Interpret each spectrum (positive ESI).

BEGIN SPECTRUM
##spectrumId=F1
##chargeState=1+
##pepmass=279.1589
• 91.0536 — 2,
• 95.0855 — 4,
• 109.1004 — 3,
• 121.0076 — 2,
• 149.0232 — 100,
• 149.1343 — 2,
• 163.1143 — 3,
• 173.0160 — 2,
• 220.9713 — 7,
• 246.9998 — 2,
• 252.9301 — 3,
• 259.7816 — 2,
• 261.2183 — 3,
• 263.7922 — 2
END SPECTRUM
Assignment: Composition C16H23O4+; not identified further. A better scan would help confirm this. Elutes at 5.1 min.
Peaks:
149.0232 C8H5O3+ (loss of C8H18O)
Possible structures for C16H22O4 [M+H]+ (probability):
Diisobutyl phthalate, CC(C)COC(=O)c1ccccc1C(=O)OCC(C)C 0.23
Octyl hydrogen phthalate, CCCCCCCCOC(=O)c1ccccc1C(=O)O 0.06
Dibutyl phthalate, CCCCOC(=O)c1ccccc1C(=O)OCCCC 0.05
none of these 0.66

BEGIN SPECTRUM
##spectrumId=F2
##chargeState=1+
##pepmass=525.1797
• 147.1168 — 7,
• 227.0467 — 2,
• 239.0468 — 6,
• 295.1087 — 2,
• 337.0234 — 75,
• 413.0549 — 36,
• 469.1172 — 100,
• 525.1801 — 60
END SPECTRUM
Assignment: Ion formula probably C25H35O8P2+. Elutes at 5.3 min.
Peaks:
525.1801 C25H35O8P2+ precursor
469.1172 C21H27O8P2+ (loss of C4H8)
413.0549 C17H19O8P2+ (loss of C8H16)
337.0234 C11H15O8P2+ (loss of C14H20)
239.0468 C11H12O4P+
147.1168 C11H15+
Possible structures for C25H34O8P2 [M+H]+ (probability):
CC(C)(C)c1ccc(OP2(=O)OCC3(COP(=O)(Oc4ccccc4)OC3)CO2)c(C(C)(C)C)c1 (in silico) 0.13
none of these 0.87

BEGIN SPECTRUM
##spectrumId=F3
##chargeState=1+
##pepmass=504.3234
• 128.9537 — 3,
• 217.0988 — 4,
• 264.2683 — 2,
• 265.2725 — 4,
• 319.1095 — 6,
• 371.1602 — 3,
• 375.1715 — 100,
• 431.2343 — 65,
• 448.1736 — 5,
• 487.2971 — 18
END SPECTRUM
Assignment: Ion formula probably C29H47NO4P+. Elutes at 5.4 min.
Peaks:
487.2971 C29H44O4P+ (loss of NH3)
431.2343 C25H36O4P+ (loss of C4H11N)
375.1715 C21H28O4P+ (loss of C8H19N)
319.1095 C17H20O4P+ (loss of C12H27N)
Possible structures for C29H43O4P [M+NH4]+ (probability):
CC(C)(C)c1cc2c(c(C(C)(C)C)c1)OP(=O)(O)Oc1c(cc(C(C)(C)C)cc1C(C)(C)C)C2 0.47
none of these 0.53

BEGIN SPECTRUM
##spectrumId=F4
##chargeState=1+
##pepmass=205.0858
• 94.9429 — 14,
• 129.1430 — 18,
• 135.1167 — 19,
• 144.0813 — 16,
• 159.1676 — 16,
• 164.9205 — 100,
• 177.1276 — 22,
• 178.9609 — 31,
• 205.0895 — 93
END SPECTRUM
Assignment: Ion formula probably C12H13O3+. A better scan would help confirm this. Elutes at 5.6 min.

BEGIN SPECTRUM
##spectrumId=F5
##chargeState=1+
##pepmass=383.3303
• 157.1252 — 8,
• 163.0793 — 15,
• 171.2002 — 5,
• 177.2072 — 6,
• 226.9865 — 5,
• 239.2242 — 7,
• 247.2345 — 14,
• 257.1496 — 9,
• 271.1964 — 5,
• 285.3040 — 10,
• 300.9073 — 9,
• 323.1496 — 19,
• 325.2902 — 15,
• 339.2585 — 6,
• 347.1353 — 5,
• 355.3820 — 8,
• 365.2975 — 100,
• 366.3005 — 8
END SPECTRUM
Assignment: Ion formula probably C27H43O+. A better scan would help confirm this. Elutes at 5.7 min.

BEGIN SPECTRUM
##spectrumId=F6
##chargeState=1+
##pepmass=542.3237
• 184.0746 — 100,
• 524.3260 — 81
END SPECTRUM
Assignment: Likely the lipid LPC 20:5 (C28H48NO7P, [M+H]+). Elutes at 5.8 min.
Peaks:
184.0746 C12H10NO+

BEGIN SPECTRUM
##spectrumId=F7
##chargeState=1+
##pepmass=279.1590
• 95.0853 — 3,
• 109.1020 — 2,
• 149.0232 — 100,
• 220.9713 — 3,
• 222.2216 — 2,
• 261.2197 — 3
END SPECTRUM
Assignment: Likely formula C16H22O4 ([M+H]+, ion C16H23O4+). Likely class: Benzene and substituted derivatives. A better scan would help confirm this. Elutes at 5.9 min.
Peaks:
149.0232 C8H5O3+ (loss of C8H18O)
Possible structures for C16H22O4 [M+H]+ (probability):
Dibutyl phthalate, CCCCOC(=O)c1ccccc1C(=O)OCCCC 0.29
Octyl hydrogen phthalate, CCCCCCCCOC(=O)c1ccccc1C(=O)O 0.06
Diisobutyl phthalate, CC(C)COC(=O)c1ccccc1C(=O)OCC(C)C 0.05
none of these 0.60

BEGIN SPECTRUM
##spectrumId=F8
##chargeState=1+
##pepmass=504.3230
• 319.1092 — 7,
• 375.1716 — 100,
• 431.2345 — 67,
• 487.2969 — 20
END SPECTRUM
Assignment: Ion formula probably C29H47NO4P+. Elutes at 6.1 min.
Peaks:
487.2969 C29H44O4P+ (loss of NH3)
431.2345 C25H36O4P+ (loss of C4H11N)
375.1716 C21H28O4P+ (loss of C8H19N)
319.1092 C17H20O4P+ (loss of C12H27N)
Possible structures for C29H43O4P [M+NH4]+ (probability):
CC(C)(C)c1cc2c(c(C(C)(C)C)c1)OP(=O)(O)Oc1c(cc(C(C)(C)C)cc1C(C)(C)C)C2 0.47
none of these 0.53

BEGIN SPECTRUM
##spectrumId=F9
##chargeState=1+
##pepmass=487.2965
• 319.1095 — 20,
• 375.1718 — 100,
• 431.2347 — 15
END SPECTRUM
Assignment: Tentatively CC(C)(C)c1cc2c(c(C(C)(C)C)c1)OP(=O)(O)Oc1c(cc(C(C)(C)C)cc1C(C)(C)C)C2 (C29H43O4P, [M+H]+). Likely class: Organic phosphoric acids and derivatives. Elutes at 6.1 min.
Peaks:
431.2347 C25H36O4P+ (loss of C4H8)
375.1718 C21H28O4P+ (loss of C8H16)
319.1095 C17H20O4P+ (loss of C12H24)
Possible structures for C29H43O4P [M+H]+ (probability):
CC(C)(C)c1cc2c(c(C(C)(C)C)c1)OP(=O)(O)Oc1c(cc(C(C)(C)C)cc1C(C)(C)C)C2 0.54
CC(C)(C)c1ccc2c(C(C)(C)C)c1Cc1c(C(C)(C)C)ccc(c1C(C)(C)C)OP(=O)(O)O2 0.04
COP1(=O)Oc2c(cc(C(C)(C)C)cc2C(C)(C)C)-c2cc(C(C)(C)C)cc(C(C)(C)C)c2O1 0.04
CC(C)(C)c1cc2c(c(C(C)(C)C)c1)Cc1c(cc(C(C)(C)C)cc1C(C)(C)C)OP(=O)(O)O2 0.04
none of these 0.34

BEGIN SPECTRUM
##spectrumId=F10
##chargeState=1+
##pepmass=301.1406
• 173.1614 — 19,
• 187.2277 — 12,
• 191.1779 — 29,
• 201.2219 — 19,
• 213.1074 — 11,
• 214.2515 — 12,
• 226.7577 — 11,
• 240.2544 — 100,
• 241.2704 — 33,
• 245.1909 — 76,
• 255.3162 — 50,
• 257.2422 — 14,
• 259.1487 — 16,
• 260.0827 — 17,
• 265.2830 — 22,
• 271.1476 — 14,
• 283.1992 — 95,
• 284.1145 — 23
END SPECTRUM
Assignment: Composition C16H22NaO4+; not identified further. Another ion of the same compound would help confirm this. Much of the strong signal is not assigned to this ion. Elutes at 6.6 min.

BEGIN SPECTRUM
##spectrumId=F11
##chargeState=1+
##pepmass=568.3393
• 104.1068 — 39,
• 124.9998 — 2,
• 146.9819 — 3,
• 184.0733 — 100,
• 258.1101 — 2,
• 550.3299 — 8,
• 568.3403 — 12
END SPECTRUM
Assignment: Likely the lipid LPC 22:6 (C30H50NO7P, [M+H]+). Elutes at 6.6 min.
Peaks:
568.3403 C30H51NO7P+ precursor
550.3299 C30H49NO6P+ (loss of H2O)
184.0733 C5H15NO4P+
104.1068 C5H14NO+

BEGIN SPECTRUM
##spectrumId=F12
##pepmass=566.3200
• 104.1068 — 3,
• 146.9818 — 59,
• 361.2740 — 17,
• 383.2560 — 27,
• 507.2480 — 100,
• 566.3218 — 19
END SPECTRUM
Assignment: Likely the lipid LPC 20:4 (C28H50NO7P, [M+Na]+). Elutes at 6.6 min.
Peaks:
566.3218 C28H50NNaO7P+ precursor
507.2480 C25H41NaO7P+ (loss of C3H9N)
361.2740 C23H37O3+
146.9818 C2H5NaO4P+

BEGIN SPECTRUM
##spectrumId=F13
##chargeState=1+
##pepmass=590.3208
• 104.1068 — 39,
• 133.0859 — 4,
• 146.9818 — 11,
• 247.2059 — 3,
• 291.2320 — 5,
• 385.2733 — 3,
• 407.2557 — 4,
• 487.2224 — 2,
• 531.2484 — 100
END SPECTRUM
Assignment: Tentatively the lipid LPC 22:6 (C30H50NO7P, [M+Na]+). Elutes at 6.7 min.
Peaks:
531.2484 C27H41NaO7P+ (loss of C3H9N)
291.2320 C19H31O2+
146.9818 C2H5NaO4P+
104.1068 C5H14NO+

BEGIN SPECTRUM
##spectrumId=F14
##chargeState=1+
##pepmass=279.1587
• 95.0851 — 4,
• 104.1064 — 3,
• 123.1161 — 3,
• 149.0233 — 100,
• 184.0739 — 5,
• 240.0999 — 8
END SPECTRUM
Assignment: Tentatively Dibutyl phthalate, CCCCOC(=O)c1ccccc1C(=O)OCCCC or a related isomer (C16H22O4, [M+H]+). Elutes at 6.7 min.
Peaks:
149.0233 C8H5O3+ (loss of C8H18O)
Possible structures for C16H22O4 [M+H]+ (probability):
Dibutyl phthalate, CCCCOC(=O)c1ccccc1C(=O)OCCCC 0.51
Diisobutyl phthalate, CC(C)COC(=O)c1ccccc1C(=O)OCC(C)C 0.07
MEHP, CCCCC(CC)COC(=O)c1ccccc1C(=O)O 0.05
none of these 0.37

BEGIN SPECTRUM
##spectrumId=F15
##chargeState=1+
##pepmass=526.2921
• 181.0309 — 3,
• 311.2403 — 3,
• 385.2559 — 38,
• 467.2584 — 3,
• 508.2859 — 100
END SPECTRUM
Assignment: Ion formula probably C30H36N7O2+. A better scan would help confirm this. Elutes at 6.8 min.

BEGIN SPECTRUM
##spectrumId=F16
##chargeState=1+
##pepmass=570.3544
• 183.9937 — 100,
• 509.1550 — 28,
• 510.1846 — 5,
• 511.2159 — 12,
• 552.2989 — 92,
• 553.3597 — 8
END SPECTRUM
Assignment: Ion formula probably C30H53NO7P+. A better scan would help confirm this. Much of the strong signal is not assigned to this ion. Elutes at 6.8 min.

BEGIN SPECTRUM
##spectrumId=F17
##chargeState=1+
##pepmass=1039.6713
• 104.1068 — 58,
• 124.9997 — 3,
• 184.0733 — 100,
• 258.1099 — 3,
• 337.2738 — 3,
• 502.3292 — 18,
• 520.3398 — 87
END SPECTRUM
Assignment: Ion formula probably C52H101N2O14P2+. Likely class: Glycerophospholipids. Elutes at 6.9 min.
Peaks:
184.0733 C5H15NO4P+
104.1068 C5H14NO+

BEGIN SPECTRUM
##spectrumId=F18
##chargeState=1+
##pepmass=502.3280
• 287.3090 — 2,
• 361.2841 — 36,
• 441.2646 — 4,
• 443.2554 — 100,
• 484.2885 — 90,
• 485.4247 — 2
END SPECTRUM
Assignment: Ion formula probably C26H49NO6P+. A better scan would help confirm this. Elutes at 6.9 min.

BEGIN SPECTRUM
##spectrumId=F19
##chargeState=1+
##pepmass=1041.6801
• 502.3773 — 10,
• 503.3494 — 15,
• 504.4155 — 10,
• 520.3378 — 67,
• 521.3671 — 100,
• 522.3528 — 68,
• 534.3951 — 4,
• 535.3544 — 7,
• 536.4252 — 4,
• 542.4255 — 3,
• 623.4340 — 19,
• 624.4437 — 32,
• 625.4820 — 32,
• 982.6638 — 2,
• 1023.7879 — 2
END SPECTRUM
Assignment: Ion formula probably C52H101N2O14P2+. What was isolated is the M+2 isotope of that ion. Elutes at 7.0 min.

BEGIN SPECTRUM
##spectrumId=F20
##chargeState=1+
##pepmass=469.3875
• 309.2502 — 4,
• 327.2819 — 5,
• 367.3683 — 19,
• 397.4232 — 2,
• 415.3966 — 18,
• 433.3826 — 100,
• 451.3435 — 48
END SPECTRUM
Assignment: Ion formula probably C28H53O5+. A better scan would help confirm this. Much of the strong signal is not assigned to this ion. Elutes at 7.0 min.

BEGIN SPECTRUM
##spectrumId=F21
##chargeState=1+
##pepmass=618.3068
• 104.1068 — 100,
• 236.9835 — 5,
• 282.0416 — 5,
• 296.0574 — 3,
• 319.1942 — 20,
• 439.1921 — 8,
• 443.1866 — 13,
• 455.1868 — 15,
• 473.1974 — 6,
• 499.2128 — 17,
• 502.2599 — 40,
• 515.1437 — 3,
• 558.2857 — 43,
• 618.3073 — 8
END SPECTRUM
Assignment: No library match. No formula scored well. Mass differences fit C2H4O2 to 558.2857. Fragments with one fitting formula: 104.1068 C5H14NO+. Possible markers: 104.1068 (choline). Elutes at 7.0 min.

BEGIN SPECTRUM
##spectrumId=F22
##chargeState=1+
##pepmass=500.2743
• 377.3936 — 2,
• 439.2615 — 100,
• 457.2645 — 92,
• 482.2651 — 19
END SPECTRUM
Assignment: Ion formula probably C23H44NNaO7P+. A better scan would help confirm this. Elutes at 7.2 min.

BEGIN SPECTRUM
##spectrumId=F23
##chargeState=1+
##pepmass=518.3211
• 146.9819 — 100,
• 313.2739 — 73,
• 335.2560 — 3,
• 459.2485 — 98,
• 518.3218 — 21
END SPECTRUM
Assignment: Tentatively the lipid LPC 16:0 (C24H50NO7P, [M+Na]+). Elutes at 7.3 min.
Peaks:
518.3218 C24H50NNaO7P+ precursor
459.2485 C21H41NaO7P+ (loss of C3H9N)
313.2739 C19H37O3+
146.9819 C2H5NaO4P+

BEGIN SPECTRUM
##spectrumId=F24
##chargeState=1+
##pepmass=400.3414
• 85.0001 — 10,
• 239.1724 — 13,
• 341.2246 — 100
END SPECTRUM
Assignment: Composition C23H46NO4+; not identified further. A better scan would help confirm this. Much of the strong signal is not assigned to this ion. Elutes at 7.3 min.

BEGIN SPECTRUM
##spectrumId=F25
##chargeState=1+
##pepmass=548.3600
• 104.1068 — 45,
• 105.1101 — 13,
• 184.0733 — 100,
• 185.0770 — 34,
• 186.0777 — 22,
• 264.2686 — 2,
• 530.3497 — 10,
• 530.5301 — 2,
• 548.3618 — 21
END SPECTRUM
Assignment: Tentatively the lipid LPC 20:3 (C28H52NO7P, [M+H]+). What was isolated is the M+2 isotope of that ion. Elutes at 7.4 min.

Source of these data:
Species: Homo sapiens
Instrument: LTQ Velos ETD
Study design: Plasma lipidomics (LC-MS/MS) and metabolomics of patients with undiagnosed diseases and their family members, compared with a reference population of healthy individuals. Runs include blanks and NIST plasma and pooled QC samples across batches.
Material: blood plasma
Method: LC-MS/MS lipidomics, positive mode
Clinical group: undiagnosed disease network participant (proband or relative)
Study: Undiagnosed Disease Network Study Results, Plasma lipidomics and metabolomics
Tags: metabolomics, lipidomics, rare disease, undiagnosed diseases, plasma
